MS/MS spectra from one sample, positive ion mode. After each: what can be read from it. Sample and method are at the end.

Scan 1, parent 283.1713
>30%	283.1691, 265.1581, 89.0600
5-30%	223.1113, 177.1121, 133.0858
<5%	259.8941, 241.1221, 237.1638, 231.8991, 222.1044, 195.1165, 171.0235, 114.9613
Small ions: 89.0600 C4H9O2+. Retention time: 15.2 min.

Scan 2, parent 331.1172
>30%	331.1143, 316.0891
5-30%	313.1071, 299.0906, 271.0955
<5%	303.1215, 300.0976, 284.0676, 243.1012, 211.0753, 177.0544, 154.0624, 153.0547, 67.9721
Neutral losses: H2O to 313.1071, CH4O to 299.0906, C2H4O2 to 271.0955. Small ions: 153.0547 C8H9O3+. Retention time: 9.0 min.

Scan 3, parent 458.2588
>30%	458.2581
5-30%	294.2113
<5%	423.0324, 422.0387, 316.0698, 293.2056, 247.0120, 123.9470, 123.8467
Ion formula probably C25H38NaO6+. What was isolated is the M+1 isotope of that ion. Retention time: 13.3 min.

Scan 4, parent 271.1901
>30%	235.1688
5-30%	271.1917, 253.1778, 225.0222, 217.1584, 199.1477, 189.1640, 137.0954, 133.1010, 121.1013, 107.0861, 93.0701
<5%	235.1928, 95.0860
Neutral losses: 2 H2O to 235.1688, 3 H2O to 217.1584. Tentatively the lipid FA 15:2;O2 (C15H26O4, [M+H]+). Retention time: 9.9 min.

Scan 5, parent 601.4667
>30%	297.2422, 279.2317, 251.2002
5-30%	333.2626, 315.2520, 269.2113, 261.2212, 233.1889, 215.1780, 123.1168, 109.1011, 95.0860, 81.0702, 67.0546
Ion formula probably C34H65O8+. Retention time: 15.7 min.

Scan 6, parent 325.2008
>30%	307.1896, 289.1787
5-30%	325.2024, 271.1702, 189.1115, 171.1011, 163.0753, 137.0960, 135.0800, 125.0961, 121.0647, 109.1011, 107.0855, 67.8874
Neutral losses: H2O to 307.1896. Likely formula C18H28O5 ([M+H]+, ion C18H29O5+). Retention time: 10.9 min.

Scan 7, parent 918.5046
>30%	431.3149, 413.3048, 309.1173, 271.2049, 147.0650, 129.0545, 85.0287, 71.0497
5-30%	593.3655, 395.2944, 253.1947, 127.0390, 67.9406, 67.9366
Tentatively CC1OC(OC2C(OC3CCC4(C)C(=CCC5C4CCC4(C)C5CC5OC6(CCC(CO)CO6)C(C)C54)C3)OC(CO)C(OC3OC(CO)C(O)C(O)C3O)C2O)C(O)C(O)C1O or a related isomer (C45H72O18, [M+NH4]+). Retention time: 11.0 min.

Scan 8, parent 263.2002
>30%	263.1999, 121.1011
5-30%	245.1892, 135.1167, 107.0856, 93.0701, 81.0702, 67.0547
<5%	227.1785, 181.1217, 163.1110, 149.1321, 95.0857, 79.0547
Neutral losses: H2O to 245.1892, 2 H2O to 227.1785. Tentatively the lipid FA 17:3;O (C17H28O3, [M+H-H2O]+). Retention time: 11.2 min.

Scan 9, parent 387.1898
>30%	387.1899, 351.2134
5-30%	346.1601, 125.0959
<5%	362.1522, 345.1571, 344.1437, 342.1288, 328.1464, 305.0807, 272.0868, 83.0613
Neutral losses: HCl to 351.2134. Small ions: 125.0959 C8H13O+. Retention time: 10.7 min.

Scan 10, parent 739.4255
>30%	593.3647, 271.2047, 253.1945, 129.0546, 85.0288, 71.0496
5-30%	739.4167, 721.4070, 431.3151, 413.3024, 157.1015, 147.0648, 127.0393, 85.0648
Tentatively CC1OC(OC2C(OC3CCC4(C)C(=CCC5C4CCC4(C)C5CC5OC6(CCC(CO)CO6)C(C)C54)C3)OC(CO)C(O)C2O)C(O)C(O)C1O or a related isomer (C39H62O13, [M+H]+). Retention time: 11.9 min.

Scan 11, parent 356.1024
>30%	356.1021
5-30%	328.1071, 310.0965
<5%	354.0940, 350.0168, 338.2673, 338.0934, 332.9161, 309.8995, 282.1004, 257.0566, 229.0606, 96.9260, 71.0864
Neutral losses: CO to 328.1071, CH2O2 to 310.0965. Likely Pityriacitrin B, O=C(O)c1cc2c([nH]c3ccccc32)c(C(=O)c2c[nH]c3ccccc23)n1 (C21H13N3O3, [M+H]+). Retention time: 13.1 min.
Candidates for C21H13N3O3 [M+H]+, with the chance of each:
Pityriacitrin B, O=C(O)c1cc2c([nH]c3ccccc32)c(C(=O)c2c[nH]c3ccccc23)n1 (72%)
none of these (28%)

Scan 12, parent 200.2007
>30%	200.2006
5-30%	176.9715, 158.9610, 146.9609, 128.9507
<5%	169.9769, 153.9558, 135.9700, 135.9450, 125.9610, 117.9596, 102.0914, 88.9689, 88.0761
Likely formula C12H25NO ([M+H]+, ion C12H26NO+). Retention time: 14.8 min.

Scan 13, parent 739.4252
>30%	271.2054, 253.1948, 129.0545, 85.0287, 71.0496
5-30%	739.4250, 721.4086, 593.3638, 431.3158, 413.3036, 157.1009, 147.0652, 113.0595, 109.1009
Tentatively CC1OC(OC2C(OC3CCC4(C)C(=CCC5C4CCC4(C)C5CC5OC6(CCC(CO)CO6)C(C)C54)C3)OC(CO)C(O)C2O)C(O)C(O)C1O or a related isomer (C39H62O13, [M+H]+). Retention time: 11.1 min.

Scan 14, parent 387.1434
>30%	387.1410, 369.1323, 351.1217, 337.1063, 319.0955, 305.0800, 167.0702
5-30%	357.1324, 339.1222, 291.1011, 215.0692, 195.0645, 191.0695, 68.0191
Neutral losses: H2O to 369.1323, CH2O to 357.1324, 2 H2O to 351.1217. Likely formula C21H22O7 ([M+H]+, ion C21H23O7+). Retention time: 9.2 min.
Candidates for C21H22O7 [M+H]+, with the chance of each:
COc1cc(C2Oc3c(OC)cc(C=CC=O)cc3C2CO)cc(OC)c1O (35%)
none of these (65%)

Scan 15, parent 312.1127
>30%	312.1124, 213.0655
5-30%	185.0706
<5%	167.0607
Likely formula C20H13N3O ([M+H]+, ion C20H14N3O+). Retention time: 13.6 min.

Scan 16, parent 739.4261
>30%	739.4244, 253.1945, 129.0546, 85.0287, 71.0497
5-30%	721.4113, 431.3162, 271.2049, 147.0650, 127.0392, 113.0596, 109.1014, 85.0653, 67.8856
Tentatively CC1OC(OC2C(OC3CCC4(C)C(=CCC5C4CCC4(C)C5CC5OC6(CCC(CO)CO6)C(C)C54)C3)OC(CO)C(O)C2O)C(O)C(O)C1O or a related isomer (C39H62O13, [M+H]+). Retention time: 10.3 min.

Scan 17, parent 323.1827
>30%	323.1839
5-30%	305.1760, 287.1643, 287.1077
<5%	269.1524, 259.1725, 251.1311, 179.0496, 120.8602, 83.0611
Neutral losses: 3 H2O to 269.1524. Ion formula C16H28NaO5+; adduct and structure open. Another ion of the same compound would help confirm this. Retention time: 10.9 min.

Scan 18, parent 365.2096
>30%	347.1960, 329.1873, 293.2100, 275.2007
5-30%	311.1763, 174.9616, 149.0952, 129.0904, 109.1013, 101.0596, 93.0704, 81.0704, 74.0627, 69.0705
Small ions: 109.1013 C8H13+, 101.0596 C5H9O2+. Retention time: 10.4 min.

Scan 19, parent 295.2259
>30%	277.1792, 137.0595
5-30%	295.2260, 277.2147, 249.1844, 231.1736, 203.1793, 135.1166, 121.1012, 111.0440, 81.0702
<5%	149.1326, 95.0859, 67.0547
Neutral losses: H2O to 277.2147, C2H6O to 249.1844. Ion formula C18H31O3+; adduct and structure open. Retention time: 11.9 min.

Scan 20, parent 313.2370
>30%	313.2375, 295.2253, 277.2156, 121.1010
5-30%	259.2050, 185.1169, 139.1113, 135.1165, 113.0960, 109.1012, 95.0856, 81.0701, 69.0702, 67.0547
Neutral losses: 2 H2O to 277.2156, 3 H2O to 259.2050. Ion formula C18H33O4+; adduct and structure open. Retention time: 12.9 min.

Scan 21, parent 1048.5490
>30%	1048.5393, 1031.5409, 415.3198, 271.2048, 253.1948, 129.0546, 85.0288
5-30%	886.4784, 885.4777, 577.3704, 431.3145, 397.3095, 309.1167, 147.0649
Small ions: 147.0649 C6H11O4+, 129.0546 C6H9O3+, 85.0288 C4H5O2+. Retention time: 8.6 min.

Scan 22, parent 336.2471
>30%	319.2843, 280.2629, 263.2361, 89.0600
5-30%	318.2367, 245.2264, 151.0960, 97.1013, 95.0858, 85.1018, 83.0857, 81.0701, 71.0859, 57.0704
Neutral losses: H2O to 318.2367. Small ions: 97.1013 C7H13+, 95.0858 C7H11+, 89.0600 C4H9O2+, 81.0701 C6H9+, 71.0859 C5H11+. Retention time: 15.8 min.

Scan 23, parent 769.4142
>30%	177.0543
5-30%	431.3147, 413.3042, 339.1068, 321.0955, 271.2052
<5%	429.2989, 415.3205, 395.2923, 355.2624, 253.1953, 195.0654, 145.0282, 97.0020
Ion formula probably C43H61O12+. Retention time: 10.7 min.

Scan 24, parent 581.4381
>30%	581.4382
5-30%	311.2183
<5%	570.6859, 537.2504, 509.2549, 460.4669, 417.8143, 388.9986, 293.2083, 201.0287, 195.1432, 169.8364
Ion formula probably C32H62NaO7+. Retention time: 15.3 min.

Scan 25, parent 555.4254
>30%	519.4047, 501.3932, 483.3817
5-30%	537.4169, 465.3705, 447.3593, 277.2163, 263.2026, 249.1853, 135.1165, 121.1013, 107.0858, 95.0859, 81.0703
Neutral losses: 2 H2O to 519.4047, 3 H2O to 501.3932. Small ions: 135.1165 C10H15+, 121.1013 C9H13+, 107.0858 C8H11+, 95.0859 C7H11+, 81.0703 C6H9+. Candidate ion formulas, none certain: C33H55N4O3+, score 0.52. The first would be C33H54N4O3 as [M+H]+. Retention time: 14.6 min.

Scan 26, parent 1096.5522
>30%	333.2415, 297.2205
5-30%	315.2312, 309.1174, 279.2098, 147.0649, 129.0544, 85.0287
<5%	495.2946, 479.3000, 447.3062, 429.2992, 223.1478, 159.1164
Likely formula C51H82O24 ([M+NH4]+, ion C51H86NO24+). Retention time: 8.4 min.
Candidates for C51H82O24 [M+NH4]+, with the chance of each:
CC(=O)C1C(OC(=O)CCC(C)COC2OC(CO)C(O)C(O)C2O)CC2C3CC=C4CC(OC5OC(CO)C(O)C(OC6OC(CO)C(O)C(O)C6O)C5OC5OC(C)C(O)C(O)C5O)CCC4(C)C3CCC21C (9%)
Dioscoreside B, CC(=O)C1C(OC(=O)C(O)CC(C)COC2OC(CO)C(O)C(O)C2O)CC2C3CC=C4CC(OC5OC(CO)C(OC6OC(C)C(O)C(O)C6O)C(O)C5OC5OC(C)C(O)C(O)C5O)CCC4(C)C3CCC21C (6%)
none of these (85%)

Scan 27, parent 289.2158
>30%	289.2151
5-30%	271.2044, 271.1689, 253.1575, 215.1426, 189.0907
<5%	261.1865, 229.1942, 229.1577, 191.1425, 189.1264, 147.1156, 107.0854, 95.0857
Neutral losses: H2O to 271.2044, C2H4O2 to 229.1942. Ion formula C19H29O2+; adduct and structure open. Retention time: 14.6 min.

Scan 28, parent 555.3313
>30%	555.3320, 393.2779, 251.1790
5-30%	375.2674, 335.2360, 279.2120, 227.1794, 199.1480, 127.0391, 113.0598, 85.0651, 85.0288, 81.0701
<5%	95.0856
Neutral losses: C6H10O5 to 393.2779, C6H12O6 to 375.2674. Ion formula probably C33H47O7+. Retention time: 8.9 min.

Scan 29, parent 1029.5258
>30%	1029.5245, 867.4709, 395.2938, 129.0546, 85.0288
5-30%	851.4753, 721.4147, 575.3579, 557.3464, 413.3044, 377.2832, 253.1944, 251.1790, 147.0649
Tentatively CC1COC2(CC1O)OC1CC3C4CC=C5CC(OC6OC(CO)C(OC7OC(C)C(OC8OC(CO)C(O)C(O)C8O)C(O)C7O)C(O)C6OC6OC(C)C(O)C(O)C6O)CCC5(C)C4CCC3(C)C1C2C or a related isomer (C51H82O22, [M+H-H2O]+). Retention time: 8.2 min.

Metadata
Organism or sample type: Solanum argenteum
MS platform: Q Exactive Plus
Preparation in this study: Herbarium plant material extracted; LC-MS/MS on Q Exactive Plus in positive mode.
Material: herbarium plant specimen
Method: positive mode, Q Exactive Plus
Data set: RFA Herbarium Solanum samples 2018
Repository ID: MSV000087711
